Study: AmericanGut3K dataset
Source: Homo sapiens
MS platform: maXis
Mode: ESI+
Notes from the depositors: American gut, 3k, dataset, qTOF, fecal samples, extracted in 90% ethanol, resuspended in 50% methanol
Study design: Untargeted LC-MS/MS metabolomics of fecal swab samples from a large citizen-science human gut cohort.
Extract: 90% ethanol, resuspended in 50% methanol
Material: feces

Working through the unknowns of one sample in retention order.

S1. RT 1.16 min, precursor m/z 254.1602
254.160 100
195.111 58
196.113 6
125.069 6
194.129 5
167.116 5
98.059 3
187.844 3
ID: Likely formula C11H19N5O2 ([M+H]+, ion C11H20N5O2+). Likely class: Carboxylic acids and derivatives. This scan alone may not settle the call.
Candidates for C11H19N5O2 [M+H]+, with the chance of each: Verpacamide A, NC(N)=NCCCC1NC(=O)C2CCCN2C1=O (0.41); other (0.59)
Peaks: 98.059 C5H8NO+; 125.069 C6H9N2O+; 167.116 C9H15N2O+ (loss of C2H5N3O); 194.129 C10H16N3O+ (loss of CH4N2O); 195.111 C10H15N2O2+ (loss of CH5N3); 254.160 C11H20N5O2+ (precursor)

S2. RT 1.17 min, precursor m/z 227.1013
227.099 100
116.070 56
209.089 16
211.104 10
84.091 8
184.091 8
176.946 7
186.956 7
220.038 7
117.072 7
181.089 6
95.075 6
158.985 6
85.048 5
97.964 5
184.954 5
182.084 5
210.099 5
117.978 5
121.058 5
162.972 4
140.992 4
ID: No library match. Candidate ion formulas, none certain: C10H15N2O4+ (score 0.65, explains 30%). The first would be C10H14N2O4 as [M+H]+. Under C10H15N2O4+: peaks explained: 209.089 C10H13N2O3+, 140.992 C4HN2O4+, 116.070 C5H10NO2+. Neutral losses: H2O to 209.089.

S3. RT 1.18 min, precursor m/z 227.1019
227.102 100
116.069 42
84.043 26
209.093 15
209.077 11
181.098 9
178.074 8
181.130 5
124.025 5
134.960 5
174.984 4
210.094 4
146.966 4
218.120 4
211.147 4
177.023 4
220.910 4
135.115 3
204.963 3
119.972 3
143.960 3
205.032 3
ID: Likely formula C10H14N2O4 ([M+H]+, ion C10H15N2O4+). This scan alone may not settle the call.
Peaks: 84.043 C4H6NO+; 116.069 C5H10NO2+; 124.025 C5H4N2O2+•; 227.102 C10H15N2O4+ (precursor)

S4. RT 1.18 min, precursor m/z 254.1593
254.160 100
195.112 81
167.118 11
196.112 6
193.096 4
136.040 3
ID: Likely formula C11H19N5O2 ([M+H]+, ion C11H20N5O2+). This scan alone may not settle the call.
Candidates for C11H19N5O2 [M+H]+, with the chance of each: Verpacamide A, NC(N)=NCCCC1NC(=O)C2CCCN2C1=O (0.49); other (0.51)
Peaks: 193.096 C10H13N2O2+ (loss of CH7N3); 195.112 C10H15N2O2+ (loss of CH5N3); 254.160 C11H20N5O2+ (precursor)

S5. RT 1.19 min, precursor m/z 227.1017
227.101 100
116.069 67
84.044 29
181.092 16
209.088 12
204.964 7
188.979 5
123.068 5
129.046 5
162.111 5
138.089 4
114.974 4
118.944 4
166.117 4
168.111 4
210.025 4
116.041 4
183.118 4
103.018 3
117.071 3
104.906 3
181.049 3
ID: Likely formula C10H14N2O4 ([M+H]+, ion C10H15N2O4+). This scan alone may not settle the call.
Peaks: 84.044 C4H6NO+; 116.069 C5H10NO2+; 181.049 C9H9O4+ (loss of CH6N2); 227.101 C10H15N2O4+ (precursor)

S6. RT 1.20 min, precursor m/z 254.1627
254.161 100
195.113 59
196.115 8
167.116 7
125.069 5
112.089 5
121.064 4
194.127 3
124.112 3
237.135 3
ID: Tentative composition C11H20N5O2+. This scan alone may not settle the call.
Candidates for C11H19N5O2 [M+H]+, with the chance of each: Verpacamide A, NC(N)=NCCCC1NC(=O)C2CCCN2C1=O (0.32); other (0.68)
Peaks: 121.064 C8H9O+; 124.112 C8H14N+; 125.069 C6H9N2O+; 167.116 C9H15N2O+ (loss of C2H5N3O); 194.127 C10H16N3O+ (loss of CH4N2O); 195.113 C10H15N2O2+ (loss of CH5N3); 254.161 C11H20N5O2+ (precursor)

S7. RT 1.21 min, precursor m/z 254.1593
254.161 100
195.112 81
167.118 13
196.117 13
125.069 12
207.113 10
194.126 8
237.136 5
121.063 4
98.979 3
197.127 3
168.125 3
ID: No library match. Candidate ion formulas, none certain: C11H20N5O2+ (score 0.37, explains 73%). By mass alone: 167.118 C9H15N2O+.

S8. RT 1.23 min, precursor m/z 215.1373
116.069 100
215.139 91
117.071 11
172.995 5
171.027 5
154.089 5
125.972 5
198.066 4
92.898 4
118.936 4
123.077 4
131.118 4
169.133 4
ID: Tentative composition C10H19N2O3+. This scan alone may not settle the call.
Peaks: 116.069 C5H10NO2+ (loss of C5H9NO); 131.118 C6H15N2O+ (loss of C4H4O2); 169.133 C9H17N2O+ (loss of CH2O2); 215.139 C10H19N2O3+ (precursor)

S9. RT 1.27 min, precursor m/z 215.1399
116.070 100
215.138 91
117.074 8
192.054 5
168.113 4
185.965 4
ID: Likely formula C10H18N2O3 ([M+H]+, ion C10H19N2O3+). This scan alone may not settle the call.
Peaks: 116.070 C5H10NO2+ (loss of C5H9NO); 215.138 C10H19N2O3+ (precursor)

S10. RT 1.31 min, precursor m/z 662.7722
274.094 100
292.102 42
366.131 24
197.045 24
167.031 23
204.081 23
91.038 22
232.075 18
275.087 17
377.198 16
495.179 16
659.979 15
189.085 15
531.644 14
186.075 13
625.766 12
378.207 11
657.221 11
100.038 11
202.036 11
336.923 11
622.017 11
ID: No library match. No confident formula. By mass alone: 91.038 C3H7O3+.

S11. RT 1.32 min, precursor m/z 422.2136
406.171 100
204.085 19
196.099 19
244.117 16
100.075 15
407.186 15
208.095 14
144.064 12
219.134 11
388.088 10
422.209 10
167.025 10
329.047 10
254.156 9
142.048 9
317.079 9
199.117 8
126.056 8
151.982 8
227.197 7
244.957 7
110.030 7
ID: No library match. No confident formula. Neutral losses: C8H13NO5 to 219.134. By mass alone: 144.064 C6H10NO3+.

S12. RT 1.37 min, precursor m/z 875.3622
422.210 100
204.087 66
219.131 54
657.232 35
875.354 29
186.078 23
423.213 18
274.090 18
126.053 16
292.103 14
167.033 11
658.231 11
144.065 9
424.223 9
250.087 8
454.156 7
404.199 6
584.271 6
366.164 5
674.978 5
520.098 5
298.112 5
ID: Tentative composition C34H59N4O22+.
Peaks: 126.053 C4H6N4O+•; 144.065 C6H10NO3+; 186.078 C11H10N2O+•; 204.087 C11H12N2O2+•; 219.131 C9H19N2O4+; 274.090 C11H16NO7+; 292.103 C14H16N2O5+•; 298.112 C10H20NO9+; 366.164 C17H24N3O6+; 454.156 C23H24N3O7+; 584.271 C21H46NO17+; 657.232 C25H41N2O18+; 658.231 C22H44NO21+; 875.354 C34H59N4O22+ (precursor)

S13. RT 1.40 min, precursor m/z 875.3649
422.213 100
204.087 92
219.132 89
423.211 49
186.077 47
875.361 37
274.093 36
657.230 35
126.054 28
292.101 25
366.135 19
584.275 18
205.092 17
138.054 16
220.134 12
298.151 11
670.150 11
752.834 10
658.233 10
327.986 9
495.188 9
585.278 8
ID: Tentative composition C34H59N4O22+.
Peaks: 126.054 C6H8NO2+; 138.054 C7H8NO2+; 186.077 C11H10N2O+•; 204.087 C11H12N2O2+•; 219.132 C9H19N2O4+; 274.093 C14H14N2O4+•; 292.101 C11H18NO8+; 298.151 C17H20N3O2+; 327.986 C6H6N3O13+; 670.150 C25H34O21+•; 875.361 C34H59N4O22+ (precursor)

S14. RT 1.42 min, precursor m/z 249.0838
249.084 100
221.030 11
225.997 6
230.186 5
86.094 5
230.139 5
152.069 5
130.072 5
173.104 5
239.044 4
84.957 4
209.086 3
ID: The ion is C10H14N2NaO4+. Another ion of the same compound would help confirm this.

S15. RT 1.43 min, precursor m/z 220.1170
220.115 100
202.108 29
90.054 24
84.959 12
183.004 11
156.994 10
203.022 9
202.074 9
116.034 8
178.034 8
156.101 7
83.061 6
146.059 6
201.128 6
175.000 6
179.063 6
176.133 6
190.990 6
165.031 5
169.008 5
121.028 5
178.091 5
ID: Tentative composition C9H18NO5+.
